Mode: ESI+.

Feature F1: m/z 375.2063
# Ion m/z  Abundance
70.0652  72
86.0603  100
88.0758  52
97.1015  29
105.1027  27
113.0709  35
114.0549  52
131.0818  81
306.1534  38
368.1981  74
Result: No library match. Formula: undetermined. By mass alone: 114.0549 C5H8NO2+, 113.0709 C5H9N2O+, 105.1027 C4H13N2O+, 97.1015 C7H13+, 88.0758 C4H10NO+, 86.0603 C4H8NO+, 70.0652 C4H8N+. Commonly read as 70.0652 (proline immonium), though other structures fit. Elutes at 1.2 min.

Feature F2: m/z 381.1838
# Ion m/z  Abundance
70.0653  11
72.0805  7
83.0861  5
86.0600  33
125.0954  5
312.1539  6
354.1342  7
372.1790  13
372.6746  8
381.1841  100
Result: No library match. Formula: undetermined. By mass alone: 86.0600 C4H8NO+, 83.0861 C6H11+, 72.0805 C4H10N+, 70.0653 C4H8N+. Commonly read as 70.0653 (proline immonium), though other structures fit. Elutes at 1.3 min.

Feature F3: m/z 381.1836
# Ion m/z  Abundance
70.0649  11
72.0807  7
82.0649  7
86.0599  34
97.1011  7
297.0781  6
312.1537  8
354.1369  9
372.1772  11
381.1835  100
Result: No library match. Formula: undetermined. By mass alone: 97.1011 C7H13+, 86.0599 C4H8NO+, 82.0649 C5H8N+, 72.0807 C4H10N+, 70.0649 C4H8N+. Commonly read as 70.0649 (proline immonium), though other structures fit. Elutes at 1.0 min.

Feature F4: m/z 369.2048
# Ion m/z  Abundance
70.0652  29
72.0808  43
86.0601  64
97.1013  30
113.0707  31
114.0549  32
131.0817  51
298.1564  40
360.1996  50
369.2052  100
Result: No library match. Formula: undetermined. By mass alone: 114.0549 C5H8NO2+, 113.0707 C5H9N2O+, 97.1013 C7H13+, 86.0601 C4H8NO+, 72.0808 C4H10N+, 70.0652 C4H8N+. Commonly read as 70.0652 (proline immonium), though other structures fit. Elutes at 1.5 min.

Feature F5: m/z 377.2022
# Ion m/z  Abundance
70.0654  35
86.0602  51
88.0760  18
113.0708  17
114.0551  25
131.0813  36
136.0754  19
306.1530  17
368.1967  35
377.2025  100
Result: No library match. Formula: undetermined. By mass alone: 114.0551 C5H8NO2+, 113.0708 C5H9N2O+, 88.0760 C4H10NO+, 86.0602 C4H8NO+, 70.0654 C4H8N+. Commonly read as 70.0654 (proline immonium), though other structures fit. Elutes at 1.5 min.

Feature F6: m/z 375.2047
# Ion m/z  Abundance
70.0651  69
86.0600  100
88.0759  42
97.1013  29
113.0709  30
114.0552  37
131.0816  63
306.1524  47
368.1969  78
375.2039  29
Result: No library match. Formula: undetermined. By mass alone: 114.0552 C5H8NO2+, 113.0709 C5H9N2O+, 97.1013 C7H13+, 88.0759 C4H10NO+, 86.0600 C4H8NO+, 70.0651 C4H8N+. Commonly read as 70.0651 (proline immonium), though other structures fit. Elutes at 1.7 min.

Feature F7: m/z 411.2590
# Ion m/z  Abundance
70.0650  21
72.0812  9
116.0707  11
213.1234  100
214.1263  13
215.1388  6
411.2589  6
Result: Likely CC(C)C(N)C(=O)NC(C(=O)N1CCCC1C(=O)N1CCCC1C(=O)O)C(C)C or a close isomer (C20H34N4O5, [M+H]+). Class: Polypeptides. Elutes at 1.7 min.
Ranked candidates for C20H34N4O5 [M+H]+: CC(C)C(N)C(=O)NC(C(=O)N1CCCC1C(=O)N1CCCC1C(=O)O)C(C)C 0.76 | other 0.24
Annotated peaks: 411.2589 = precursor | 215.1388 = C10H19N2O3+ loss of C10H16N2O2 | 213.1234 = C10H17N2O3+ loss of C10H18N2O2 | 116.0707 = C5H10NO2+ | 72.0812 = C4H10N+ | 70.0650 = C4H8N+

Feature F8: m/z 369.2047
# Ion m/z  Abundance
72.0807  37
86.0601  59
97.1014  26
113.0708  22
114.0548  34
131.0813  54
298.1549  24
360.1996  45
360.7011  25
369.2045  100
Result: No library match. Formula: undetermined. By mass alone: 114.0548 C5H8NO2+, 113.0708 C5H9N2O+, 97.1014 C7H13+, 86.0601 C4H8NO+, 72.0807 C4H10N+. Elutes at 1.3 min.

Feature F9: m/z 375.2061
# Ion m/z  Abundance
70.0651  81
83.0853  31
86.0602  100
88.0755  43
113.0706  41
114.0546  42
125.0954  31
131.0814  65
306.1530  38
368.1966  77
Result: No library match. Formula: undetermined. By mass alone: 114.0546 C5H8NO2+, 113.0706 C5H9N2O+, 88.0755 C4H10NO+, 86.0602 C4H8NO+, 83.0853 C6H11+, 70.0651 C4H8N+. Commonly read as 70.0651 (proline immonium), though other structures fit. Elutes at 1.2 min.

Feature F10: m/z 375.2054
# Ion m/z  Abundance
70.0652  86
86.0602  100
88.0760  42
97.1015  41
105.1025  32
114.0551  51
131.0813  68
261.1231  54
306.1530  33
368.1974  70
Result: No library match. Formula: undetermined. By mass alone: 114.0551 C5H8NO2+, 105.1025 C4H13N2O+, 97.1015 C7H13+, 88.0760 C4H10NO+, 86.0602 C4H8NO+, 70.0652 C4H8N+. Commonly read as 70.0652 (proline immonium), though other structures fit. Elutes at 1.5 min.

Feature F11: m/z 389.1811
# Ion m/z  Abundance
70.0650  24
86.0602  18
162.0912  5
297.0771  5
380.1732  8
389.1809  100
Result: Tentative composition C19H25N4O5+. Elutes at 1.5 min.
Annotated peaks: 389.1809 = precursor | 162.0912 = C10H12NO+ | 86.0602 = C4H8NO+ | 70.0650 = C4H8N+

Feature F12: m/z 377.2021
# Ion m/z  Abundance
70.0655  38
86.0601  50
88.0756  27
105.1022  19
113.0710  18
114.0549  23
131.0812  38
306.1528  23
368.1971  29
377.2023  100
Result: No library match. Formula: undetermined. By mass alone: 114.0549 C5H8NO2+, 113.0710 C5H9N2O+, 105.1022 C4H13N2O+, 88.0756 C4H10NO+, 86.0601 C4H8NO+, 70.0655 C4H8N+. Commonly read as 70.0655 (proline immonium), though other structures fit. Elutes at 1.3 min.

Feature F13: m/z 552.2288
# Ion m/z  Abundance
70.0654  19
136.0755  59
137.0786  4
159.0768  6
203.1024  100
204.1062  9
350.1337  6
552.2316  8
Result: Tentatively CC(NC(=O)C(N)CC(=O)O)C(=O)NC(Cc1ccc(O)cc1)C(=O)N1CCCC1C(=O)NC(CO)C(=O)O or a related isomer (C24H33N5O10, [M+H]+). Class: Polypeptides. Elutes at 1.2 min.
Ranked candidates for C24H33N5O10 [M+H]+: CC(NC(=O)C(N)CC(=O)O)C(=O)NC(Cc1ccc(O)cc1)C(=O)N1CCCC1C(=O)NC(CO)C(=O)O 0.24 | NCC(=O)NC(CCC(=O)O)C(=O)NC(Cc1ccc(O)cc1)C(=O)N1CCCC1C(=O)NC(CO)C(=O)O (in silico) 0.03 | other 0.73
Annotated peaks: 552.2316 = precursor | 350.1337 = C16H20N3O6+ | 203.1024 = C8H15N2O4+ | 159.0768 = C6H11N2O3+ | 136.0755 = C8H10NO+ | 70.0654 = C4H8N+

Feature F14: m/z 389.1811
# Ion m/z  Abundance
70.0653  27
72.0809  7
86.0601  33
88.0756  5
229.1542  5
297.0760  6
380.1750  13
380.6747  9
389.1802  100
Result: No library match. Formula: undetermined. By mass alone: 88.0756 C4H10NO+, 86.0601 C4H8NO+, 72.0809 C4H10N+, 70.0653 C4H8N+. Commonly read as 70.0653 (proline immonium), though other structures fit. Elutes at 1.6 min.

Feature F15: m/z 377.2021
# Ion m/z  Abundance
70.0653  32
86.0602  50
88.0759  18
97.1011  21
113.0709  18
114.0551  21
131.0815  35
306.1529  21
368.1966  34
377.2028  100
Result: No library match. Formula: undetermined. By mass alone: 114.0551 C5H8NO2+, 113.0709 C5H9N2O+, 97.1011 C7H13+, 88.0759 C4H10NO+, 86.0602 C4H8NO+, 70.0653 C4H8N+. Commonly read as 70.0653 (proline immonium), though other structures fit. Elutes at 1.3 min.

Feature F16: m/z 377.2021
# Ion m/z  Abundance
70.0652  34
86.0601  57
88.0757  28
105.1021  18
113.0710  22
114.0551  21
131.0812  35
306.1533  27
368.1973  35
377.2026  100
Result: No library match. Formula: undetermined. By mass alone: 114.0551 C5H8NO2+, 113.0710 C5H9N2O+, 105.1021 C4H13N2O+, 88.0757 C4H10NO+, 86.0601 C4H8NO+, 70.0652 C4H8N+. Commonly read as 70.0652 (proline immonium), though other structures fit. Elutes at 1.3 min.

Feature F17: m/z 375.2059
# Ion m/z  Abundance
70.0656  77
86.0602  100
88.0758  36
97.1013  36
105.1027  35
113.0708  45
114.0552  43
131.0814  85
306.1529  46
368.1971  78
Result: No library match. Formula: undetermined. By mass alone: 114.0552 C5H8NO2+, 113.0708 C5H9N2O+, 105.1027 C4H13N2O+, 97.1013 C7H13+, 88.0758 C4H10NO+, 86.0602 C4H8NO+, 70.0656 C4H8N+. Commonly read as 70.0656 (proline immonium), though other structures fit. Elutes at 1.2 min.

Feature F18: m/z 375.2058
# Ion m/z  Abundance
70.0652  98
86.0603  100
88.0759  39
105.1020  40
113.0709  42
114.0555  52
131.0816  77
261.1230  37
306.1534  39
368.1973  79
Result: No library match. Formula: undetermined. By mass alone: 114.0555 C5H8NO2+, 113.0709 C5H9N2O+, 105.1020 C4H13N2O+, 88.0759 C4H10NO+, 86.0603 C4H8NO+, 70.0652 C4H8N+. Commonly read as 70.0652 (proline immonium), though other structures fit. Elutes at 1.5 min.

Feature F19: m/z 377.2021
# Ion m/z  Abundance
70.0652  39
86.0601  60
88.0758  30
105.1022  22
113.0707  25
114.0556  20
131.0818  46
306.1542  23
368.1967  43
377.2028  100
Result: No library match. Formula: undetermined. By mass alone: 114.0556 C5H8NO2+, 113.0707 C5H9N2O+, 105.1022 C4H13N2O+, 88.0758 C4H10NO+, 86.0601 C4H8NO+, 70.0652 C4H8N+. Commonly read as 70.0652 (proline immonium), though other structures fit. Elutes at 1.1 min.

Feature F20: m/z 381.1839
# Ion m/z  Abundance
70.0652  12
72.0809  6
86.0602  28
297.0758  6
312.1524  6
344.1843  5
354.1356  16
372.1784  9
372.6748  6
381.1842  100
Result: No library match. Formula: undetermined. By mass alone: 86.0602 C4H8NO+, 72.0809 C4H10N+, 70.0652 C4H8N+. Commonly read as 70.0652 (proline immonium), though other structures fit. Elutes at 1.5 min.

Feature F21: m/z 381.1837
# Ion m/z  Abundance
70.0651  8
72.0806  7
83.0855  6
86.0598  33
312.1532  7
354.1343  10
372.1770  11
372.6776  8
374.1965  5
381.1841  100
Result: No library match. Formula: undetermined. By mass alone: 86.0598 C4H8NO+, 83.0855 C6H11+, 72.0806 C4H10N+, 70.0651 C4H8N+. Commonly read as 70.0651 (proline immonium), though other structures fit. Elutes at 1.6 min.

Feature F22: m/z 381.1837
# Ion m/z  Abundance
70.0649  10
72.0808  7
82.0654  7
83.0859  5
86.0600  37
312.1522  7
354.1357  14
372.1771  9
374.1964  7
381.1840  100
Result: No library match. Formula: undetermined. By mass alone: 86.0600 C4H8NO+, 83.0859 C6H11+, 82.0654 C5H8N+, 72.0808 C4H10N+, 70.0649 C4H8N+. Commonly read as 70.0649 (proline immonium), though other structures fit. Elutes at 1.1 min.

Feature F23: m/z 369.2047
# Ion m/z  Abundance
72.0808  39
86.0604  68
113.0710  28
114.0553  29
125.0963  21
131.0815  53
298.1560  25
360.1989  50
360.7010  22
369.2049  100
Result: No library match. Formula: undetermined. By mass alone: 125.0963 C8H13O+, 114.0553 C5H8NO2+, 113.0710 C5H9N2O+, 86.0604 C4H8NO+, 72.0808 C4H10N+. Elutes at 1.6 min.

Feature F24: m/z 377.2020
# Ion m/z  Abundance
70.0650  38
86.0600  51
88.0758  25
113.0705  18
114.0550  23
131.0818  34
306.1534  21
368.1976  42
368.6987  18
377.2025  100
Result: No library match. Formula: undetermined. By mass alone: 114.0550 C5H8NO2+, 113.0705 C5H9N2O+, 88.0758 C4H10NO+, 86.0600 C4H8NO+, 70.0650 C4H8N+. Commonly read as 70.0650 (proline immonium), though other structures fit. Elutes at 1.1 min.

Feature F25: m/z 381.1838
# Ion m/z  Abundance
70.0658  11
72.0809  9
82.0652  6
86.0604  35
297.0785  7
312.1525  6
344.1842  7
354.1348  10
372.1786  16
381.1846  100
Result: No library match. Formula: undetermined. By mass alone: 86.0604 C4H8NO+, 82.0652 C5H8N+, 72.0809 C4H10N+, 70.0658 C4H8N+. Commonly read as 70.0658 (proline immonium), though other structures fit. Elutes at 1.3 min.

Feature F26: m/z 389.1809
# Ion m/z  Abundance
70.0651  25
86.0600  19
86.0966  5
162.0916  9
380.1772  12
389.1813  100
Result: Tentative composition C19H25N4O5+. Elutes at 1.3 min.
Annotated peaks: 389.1813 = precursor | 162.0916 = C10H12NO+ | 86.0966 = C5H12N+ | 86.0600 = C4H8NO+ | 70.0651 = C4H8N+

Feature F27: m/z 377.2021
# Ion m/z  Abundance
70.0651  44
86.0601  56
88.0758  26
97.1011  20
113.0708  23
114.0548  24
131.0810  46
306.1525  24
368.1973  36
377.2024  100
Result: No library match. Formula: undetermined. By mass alone: 131.0810 C5H11N2O2+, 114.0548 C5H8NO2+, 113.0708 C5H9N2O+, 97.1011 C7H13+, 88.0758 C4H10NO+, 86.0601 C4H8NO+, 70.0651 C4H8N+. Commonly read as 70.0651 (proline immonium), though other structures fit. Elutes at 1.6 min.

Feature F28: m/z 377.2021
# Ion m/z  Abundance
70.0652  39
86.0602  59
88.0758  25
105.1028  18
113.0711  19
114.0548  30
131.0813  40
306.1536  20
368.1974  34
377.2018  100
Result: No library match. Formula: undetermined. By mass alone: 114.0548 C5H8NO2+, 113.0711 C5H9N2O+, 105.1028 C4H13N2O+, 88.0758 C4H10NO+, 86.0602 C4H8NO+, 70.0652 C4H8N+. Commonly read as 70.0652 (proline immonium), though other structures fit. Elutes at 1.0 min.

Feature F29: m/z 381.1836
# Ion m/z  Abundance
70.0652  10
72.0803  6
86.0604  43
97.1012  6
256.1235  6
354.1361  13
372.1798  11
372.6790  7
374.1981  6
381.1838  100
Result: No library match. Formula: undetermined. By mass alone: 97.1012 C7H13+, 86.0604 C4H8NO+, 72.0803 C4H10N+, 70.0652 C4H8N+. Commonly read as 70.0652 (proline immonium), though other structures fit. Elutes at 1.3 min.

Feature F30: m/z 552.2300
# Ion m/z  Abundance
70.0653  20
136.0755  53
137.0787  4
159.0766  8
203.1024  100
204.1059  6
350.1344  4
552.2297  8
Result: Tentatively CC(NC(=O)C(N)CC(=O)O)C(=O)NC(Cc1ccc(O)cc1)C(=O)N1CCCC1C(=O)NC(CO)C(=O)O or a related isomer (C24H33N5O10, [M+H]+). Class: Polypeptides. Elutes at 1.2 min.
Ranked candidates for C24H33N5O10 [M+H]+: CC(NC(=O)C(N)CC(=O)O)C(=O)NC(Cc1ccc(O)cc1)C(=O)N1CCCC1C(=O)NC(CO)C(=O)O 0.24 | NCC(=O)NC(CCC(=O)O)C(=O)NC(Cc1ccc(O)cc1)C(=O)N1CCCC1C(=O)NC(CO)C(=O)O (in silico) 0.03 | other 0.73
Annotated peaks: 552.2297 = precursor | 203.1024 = C8H15N2O4+ | 159.0766 = C6H11N2O3+ | 136.0755 = C8H10NO+ | 70.0653 = C4H8N+

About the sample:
Source: Burkholderia cenocepacia
Mass spectrometer: impact II
This injection: strain: J2315; method: positive mode, impact II; genotype: wild type; medium: M9 minimal medium; extract: C18 SPE
Dataset: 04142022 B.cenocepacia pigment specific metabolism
